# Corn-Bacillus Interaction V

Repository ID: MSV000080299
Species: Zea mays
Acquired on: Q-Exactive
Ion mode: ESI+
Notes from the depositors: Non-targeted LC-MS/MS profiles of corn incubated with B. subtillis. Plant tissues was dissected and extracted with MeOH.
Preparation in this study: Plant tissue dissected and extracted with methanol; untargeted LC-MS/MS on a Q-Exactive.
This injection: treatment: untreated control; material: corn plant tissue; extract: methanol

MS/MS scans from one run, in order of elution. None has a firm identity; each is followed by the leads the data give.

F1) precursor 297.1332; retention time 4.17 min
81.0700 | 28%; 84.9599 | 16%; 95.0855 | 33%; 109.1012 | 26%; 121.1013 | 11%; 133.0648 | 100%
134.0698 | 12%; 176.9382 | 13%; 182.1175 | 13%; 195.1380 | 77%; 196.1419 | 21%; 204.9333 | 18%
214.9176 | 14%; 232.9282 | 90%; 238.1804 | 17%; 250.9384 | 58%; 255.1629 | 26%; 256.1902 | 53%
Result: Likely inorganic or metal-containing ion. A better scan would help confirm this. Estimated probability 0.68.

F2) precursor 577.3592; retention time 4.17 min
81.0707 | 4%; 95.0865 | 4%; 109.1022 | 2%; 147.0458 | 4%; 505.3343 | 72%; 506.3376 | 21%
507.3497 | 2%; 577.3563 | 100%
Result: Tentative composition C27H54NaO11+. A better scan would help confirm this. Estimated probability 0.68.
Possible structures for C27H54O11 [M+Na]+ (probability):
CCCCCCCCOCCOCCOCCOCCOCCOCCOCCOCCOCCC(=O)O, p=0.32
something else, p=0.68
Peak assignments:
81.0707 C6H9+
95.0865 C7H11+
505.3343 C24H50NaO9+ loss of C3H4O2
577.3563 C27H54NaO11+ (precursor)

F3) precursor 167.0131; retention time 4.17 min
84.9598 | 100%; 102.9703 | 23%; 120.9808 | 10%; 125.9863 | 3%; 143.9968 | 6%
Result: Reads as calcium adduct ion (CaC5H7N2O2+). Estimated probability 0.89.

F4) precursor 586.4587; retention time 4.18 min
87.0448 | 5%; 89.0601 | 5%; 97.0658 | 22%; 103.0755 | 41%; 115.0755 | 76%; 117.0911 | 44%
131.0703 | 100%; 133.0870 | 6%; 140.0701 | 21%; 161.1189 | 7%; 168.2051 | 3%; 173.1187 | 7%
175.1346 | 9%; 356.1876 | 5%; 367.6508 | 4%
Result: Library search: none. Formula candidates: C35H60N3O4+ (score 0.28, explains 73%). Small ions: 115.0755 C6H11O2+, 103.0755 C5H11O2+, 97.0658 C6H9O+, 89.0601 C4H9O2+, 87.0448 C4H7O2+.

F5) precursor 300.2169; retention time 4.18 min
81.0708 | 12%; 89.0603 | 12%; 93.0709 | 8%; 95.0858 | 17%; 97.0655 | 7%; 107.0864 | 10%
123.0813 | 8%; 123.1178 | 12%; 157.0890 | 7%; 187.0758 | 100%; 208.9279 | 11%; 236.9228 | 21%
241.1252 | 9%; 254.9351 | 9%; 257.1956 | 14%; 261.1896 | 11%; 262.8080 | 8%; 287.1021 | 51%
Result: Tentative composition C16H30NO4+. Much of the strong signal is not assigned to this ion.

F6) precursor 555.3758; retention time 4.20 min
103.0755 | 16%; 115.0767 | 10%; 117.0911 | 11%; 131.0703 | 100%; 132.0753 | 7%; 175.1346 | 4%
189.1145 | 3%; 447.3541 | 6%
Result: C27H55O11+; most likely C27H54O11 as [M+H]+. No structure assigned. Estimated probability 0.85.
Possible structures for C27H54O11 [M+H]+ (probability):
CC(O)COC(C)COC(C)COC(C)COC(C)COC(C)COC(C)COC(C)COC(C)C(=O)O (in silico), p=0.14
CC(O)COC(C)COC(C)COC(C)C(=O)OC(C)COC(C)COC(C)COC(C)COC(C)CO, p=0.08
CC(O)COC(C)COC(C)COC(C)COC(C)COC(C)COC(C)COC(C)COCCC(=O)O, p=0.07
something else, p=0.71
Peak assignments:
103.0755 C5H11O2+
117.0911 C6H13O2+
131.0703 C6H11O3+

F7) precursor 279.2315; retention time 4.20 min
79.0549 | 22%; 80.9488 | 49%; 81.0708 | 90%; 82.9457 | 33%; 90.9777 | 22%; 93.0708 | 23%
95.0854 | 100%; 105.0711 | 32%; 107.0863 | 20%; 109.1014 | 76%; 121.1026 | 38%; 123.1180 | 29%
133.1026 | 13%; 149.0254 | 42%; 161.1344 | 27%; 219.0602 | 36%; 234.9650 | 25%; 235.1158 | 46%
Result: Composition C18H31O2+; not identified further. A better scan would help confirm this.

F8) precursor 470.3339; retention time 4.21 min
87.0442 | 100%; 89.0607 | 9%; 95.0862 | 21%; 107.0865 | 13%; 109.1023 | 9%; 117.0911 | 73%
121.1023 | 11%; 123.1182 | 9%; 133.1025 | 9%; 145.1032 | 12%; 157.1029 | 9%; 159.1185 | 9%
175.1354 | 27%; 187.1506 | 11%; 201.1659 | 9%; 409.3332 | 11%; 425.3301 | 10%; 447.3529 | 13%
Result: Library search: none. No formula scored well. Small ions: 107.0865 C8H11+, 95.0862 C7H11+, 87.0442 C4H7O2+.

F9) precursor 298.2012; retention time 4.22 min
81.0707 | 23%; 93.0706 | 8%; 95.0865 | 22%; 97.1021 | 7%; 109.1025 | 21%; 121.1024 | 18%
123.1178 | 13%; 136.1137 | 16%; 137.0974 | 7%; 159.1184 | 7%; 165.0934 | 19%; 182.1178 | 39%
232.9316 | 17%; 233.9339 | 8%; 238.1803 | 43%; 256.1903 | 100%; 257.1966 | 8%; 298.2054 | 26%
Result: Tentative composition C16H28NO4+. Estimated probability 0.81.
Peak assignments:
81.0707 C6H9+
93.0706 C7H9+
95.0865 C7H11+
97.1021 C7H13+
123.1178 C9H15+
182.1178 C10H16NO2+
238.1803 C14H24NO2+ loss of C2H4O2
256.1903 C14H26NO3+ loss of C2H2O

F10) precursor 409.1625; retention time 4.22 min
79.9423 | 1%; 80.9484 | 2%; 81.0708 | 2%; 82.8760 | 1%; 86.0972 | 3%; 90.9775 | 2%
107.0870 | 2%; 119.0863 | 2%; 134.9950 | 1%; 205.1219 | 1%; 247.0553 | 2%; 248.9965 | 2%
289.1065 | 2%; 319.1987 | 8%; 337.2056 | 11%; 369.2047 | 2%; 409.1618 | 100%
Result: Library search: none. No formula scored well. Small ions: 119.0863 C9H11+, 86.0972 C5H12N+, 81.0708 C6H9+. Commonly read as 86.0972 (leucine or isoleucine immonium), though other structures fit.

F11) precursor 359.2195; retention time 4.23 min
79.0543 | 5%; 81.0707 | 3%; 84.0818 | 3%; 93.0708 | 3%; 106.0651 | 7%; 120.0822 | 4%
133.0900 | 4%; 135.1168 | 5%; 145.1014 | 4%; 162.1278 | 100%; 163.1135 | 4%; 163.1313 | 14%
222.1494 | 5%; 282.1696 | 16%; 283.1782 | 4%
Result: Tentative composition C20H32NaO4+. This ion alone may not settle the call. Much of the strong signal is not assigned to this ion.

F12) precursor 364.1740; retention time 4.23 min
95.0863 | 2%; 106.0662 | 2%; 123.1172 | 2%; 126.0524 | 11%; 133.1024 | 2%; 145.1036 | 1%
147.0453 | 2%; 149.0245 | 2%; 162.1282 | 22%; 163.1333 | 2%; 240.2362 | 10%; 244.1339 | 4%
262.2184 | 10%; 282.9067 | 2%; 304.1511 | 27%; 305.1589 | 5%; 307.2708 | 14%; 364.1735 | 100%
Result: Tentative composition C17H27NNaO6+. Estimated probability 0.71.
Peak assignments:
95.0863 C7H11+
123.1172 C9H15+
126.0524 C4H9NNaO2+
162.1282 C11H16N+
244.1339 C15H18NO2+
304.1511 C15H23NNaO4+ loss of C2H4O2
305.1589 C15H24NNaO4+•
364.1735 C17H27NNaO6+ (precursor)

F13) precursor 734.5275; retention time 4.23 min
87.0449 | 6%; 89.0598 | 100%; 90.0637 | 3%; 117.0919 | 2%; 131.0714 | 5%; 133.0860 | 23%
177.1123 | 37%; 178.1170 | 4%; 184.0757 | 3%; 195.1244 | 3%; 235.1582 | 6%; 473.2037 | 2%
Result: C35H76NO14+; most likely C35H72O14 as [M+NH4]+. No structure assigned. Estimated probability 0.76.
Possible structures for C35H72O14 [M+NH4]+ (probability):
CC(CO)OCC(C)OCC(C)OCC(C)OCC(C)OCC(C)OCC(C)OCC(C)OCC(C)OCCOCCOCCOCCO (in silico), p=0.14
CCCCCCCCCOCCOCCOCCOCCOCCOCCOCCOCCOCCOCCOCCOCCOCCO, p=0.05
something else, p=0.81
Peak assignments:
87.0449 C4H7O2+
89.0598 C4H9O2+
133.0860 C6H13O3+
177.1123 C8H17O4+

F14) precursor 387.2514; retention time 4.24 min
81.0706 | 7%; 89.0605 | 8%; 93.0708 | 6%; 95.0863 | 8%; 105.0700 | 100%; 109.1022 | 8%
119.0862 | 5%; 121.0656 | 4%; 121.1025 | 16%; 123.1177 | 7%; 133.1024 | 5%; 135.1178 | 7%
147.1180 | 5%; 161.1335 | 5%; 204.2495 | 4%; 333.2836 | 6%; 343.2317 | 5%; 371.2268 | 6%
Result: Tentative composition C22H36NaO4+. This ion alone may not settle the call. Estimated probability 0.70.
Peak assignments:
81.0706 C6H9+
93.0708 C7H9+
95.0863 C7H11+
105.0700 C8H9+
109.1022 C8H13+
119.0862 C9H11+
121.0656 C8H9O+
123.1177 C9H15+
135.1178 C10H15+
161.1335 C12H17+

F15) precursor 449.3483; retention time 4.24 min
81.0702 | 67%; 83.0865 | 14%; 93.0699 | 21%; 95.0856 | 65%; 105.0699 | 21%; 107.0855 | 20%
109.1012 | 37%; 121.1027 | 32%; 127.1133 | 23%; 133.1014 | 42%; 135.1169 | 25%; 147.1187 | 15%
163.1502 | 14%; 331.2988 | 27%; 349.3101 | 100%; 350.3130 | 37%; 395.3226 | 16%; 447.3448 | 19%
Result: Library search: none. Formula candidates: C24H49O7+ (score 0.29, explains 62%). Small ions: 135.1169 C10H15+, 133.1014 C10H13+, 109.1012 C8H13+, 107.0855 C8H11+, 105.0699 C8H9+, 95.0856 C7H11+, 93.0699 C7H9+, 83.0865 C6H11+, 81.0702 C6H9+.

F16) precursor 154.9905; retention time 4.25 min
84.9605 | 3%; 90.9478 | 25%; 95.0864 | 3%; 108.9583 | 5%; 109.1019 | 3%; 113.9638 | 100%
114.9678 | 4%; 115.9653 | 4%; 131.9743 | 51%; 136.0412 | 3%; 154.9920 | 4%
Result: Likely inorganic or metal-containing ion. Estimated probability 0.80.

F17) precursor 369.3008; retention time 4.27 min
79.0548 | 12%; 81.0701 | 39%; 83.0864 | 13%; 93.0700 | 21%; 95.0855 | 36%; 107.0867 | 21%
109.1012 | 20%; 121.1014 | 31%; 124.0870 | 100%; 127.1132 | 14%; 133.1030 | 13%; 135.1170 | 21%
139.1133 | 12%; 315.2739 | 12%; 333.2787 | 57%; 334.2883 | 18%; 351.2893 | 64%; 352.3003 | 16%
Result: Composition C22H41O4+; not identified further. Estimated probability 0.93.
Peak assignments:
79.0548 C6H7+
81.0701 C6H9+
83.0864 C6H11+
93.0700 C7H9+
95.0855 C7H11+
109.1012 C8H13+
121.1014 C9H13+
135.1170 C10H15+
333.2787 C22H37O2+ loss of 2 H2O
334.2883 C22H38O2+•
351.2893 C22H39O3+ loss of H2O

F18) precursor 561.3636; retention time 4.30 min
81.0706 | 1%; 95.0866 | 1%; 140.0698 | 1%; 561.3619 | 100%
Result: C27H54NaO10+; most likely C27H54O10 as [M+Na]+. No structure assigned. This ion alone may not settle the call. Estimated probability 0.90.
Peak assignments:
81.0706 C6H9+
95.0866 C7H11+
561.3619 C27H54NaO10+ (precursor)

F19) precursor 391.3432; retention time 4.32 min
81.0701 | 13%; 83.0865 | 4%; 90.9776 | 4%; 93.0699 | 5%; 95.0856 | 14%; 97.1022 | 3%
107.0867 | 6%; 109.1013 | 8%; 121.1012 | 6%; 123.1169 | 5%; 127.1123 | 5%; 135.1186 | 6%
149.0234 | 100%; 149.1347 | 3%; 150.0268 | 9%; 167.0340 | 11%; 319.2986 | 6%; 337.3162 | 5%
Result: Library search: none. No formula scored well. Small ions: 123.1169 C9H15+, 121.1012 C9H13+, 109.1013 C8H13+, 95.0856 C7H11+, 81.0701 C6H9+.

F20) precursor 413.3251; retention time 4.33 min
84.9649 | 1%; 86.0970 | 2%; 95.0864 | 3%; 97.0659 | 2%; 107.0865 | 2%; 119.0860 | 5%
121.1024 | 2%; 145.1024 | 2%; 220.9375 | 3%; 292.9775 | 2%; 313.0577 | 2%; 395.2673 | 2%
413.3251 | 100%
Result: Tentative composition C27H42NO2+. The selected precursor is its M+1 isotope peak.

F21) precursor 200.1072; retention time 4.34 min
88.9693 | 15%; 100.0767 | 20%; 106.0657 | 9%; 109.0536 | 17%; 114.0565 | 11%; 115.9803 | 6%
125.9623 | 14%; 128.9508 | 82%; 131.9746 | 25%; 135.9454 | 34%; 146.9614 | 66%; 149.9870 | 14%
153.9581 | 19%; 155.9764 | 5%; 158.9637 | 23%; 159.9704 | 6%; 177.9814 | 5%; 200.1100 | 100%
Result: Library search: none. No formula scored well. Small ions: 106.0657 C7H8N+.

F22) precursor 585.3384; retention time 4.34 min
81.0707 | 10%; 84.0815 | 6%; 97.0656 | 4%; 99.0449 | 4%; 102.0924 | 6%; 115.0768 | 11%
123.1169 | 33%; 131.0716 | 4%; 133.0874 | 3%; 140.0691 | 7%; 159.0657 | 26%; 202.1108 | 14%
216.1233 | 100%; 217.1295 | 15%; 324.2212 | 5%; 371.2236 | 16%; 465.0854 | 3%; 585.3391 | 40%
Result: Tentative composition C29H49N2O10+. Estimated probability 0.58.
Peak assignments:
81.0707 C6H9+
84.0815 C5H10N+
97.0656 C6H9O+
102.0924 C5H12NO+
123.1169 C9H15+
159.0657 C7H11O4+
202.1108 C12H14N2O+•
216.1233 C10H18NO4+
585.3391 C29H49N2O10+ (precursor)

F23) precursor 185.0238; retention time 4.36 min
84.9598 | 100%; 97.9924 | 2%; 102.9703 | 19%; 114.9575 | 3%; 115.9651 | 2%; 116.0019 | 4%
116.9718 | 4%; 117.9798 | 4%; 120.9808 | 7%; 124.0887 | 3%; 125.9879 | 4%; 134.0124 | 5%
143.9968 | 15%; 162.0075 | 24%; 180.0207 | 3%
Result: Reads as calcium adduct ion (CaC5H9N2O3+). Estimated probability 0.93.

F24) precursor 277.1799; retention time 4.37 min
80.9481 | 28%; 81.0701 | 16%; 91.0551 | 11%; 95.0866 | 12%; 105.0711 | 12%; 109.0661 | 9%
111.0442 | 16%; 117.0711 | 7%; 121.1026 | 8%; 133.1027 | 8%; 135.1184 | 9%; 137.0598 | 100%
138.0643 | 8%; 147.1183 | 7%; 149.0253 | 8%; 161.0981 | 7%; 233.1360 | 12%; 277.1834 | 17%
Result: Composition C17H25O3+; not identified further. A better scan would help confirm this. Estimated probability 0.95.
Possible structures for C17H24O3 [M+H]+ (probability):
Onchidal, C=C1CCCC(C)(C)C1CC=C(C=O)C=COC(C)=O, p=0.11
(3-formyl-7,11-dimethyldodeca-1,3,6,10-tetraenyl) acetate, CC(=O)OC=CC(C=O)=CCC=C(C)CCC=C(C)C, p=0.05
CC(=O)OC=CC(C=O)=CCC1C(C)=CCCC1(C)C, p=0.04
something else, p=0.80
Peak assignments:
81.0701 C6H9+
91.0551 C7H7+
95.0866 C7H11+
111.0442 C6H7O2+
137.0598 C8H9O2+

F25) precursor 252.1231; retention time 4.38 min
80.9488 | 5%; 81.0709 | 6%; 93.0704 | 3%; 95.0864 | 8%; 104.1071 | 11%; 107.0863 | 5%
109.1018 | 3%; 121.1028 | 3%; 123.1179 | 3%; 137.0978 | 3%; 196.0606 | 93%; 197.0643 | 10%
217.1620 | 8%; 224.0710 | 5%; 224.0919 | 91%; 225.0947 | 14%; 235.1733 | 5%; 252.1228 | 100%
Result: Likely CCOC(=O)c1cc(C(=O)OCC)c(C)nc1C (C13H17NO4, [M+H]+). Estimated probability 0.72.
Possible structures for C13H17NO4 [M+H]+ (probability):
CCOC(=O)c1cc(C(=O)OCC)c(C)nc1C, p=0.72
something else, p=0.28
Peak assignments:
95.0864 C7H11+
104.1071 C5H14NO+
107.0863 C8H11+
196.0606 C9H10NO4+ loss of C4H8
224.0919 C11H14NO4+ loss of C2H4
252.1228 C13H18NO4+ (precursor)
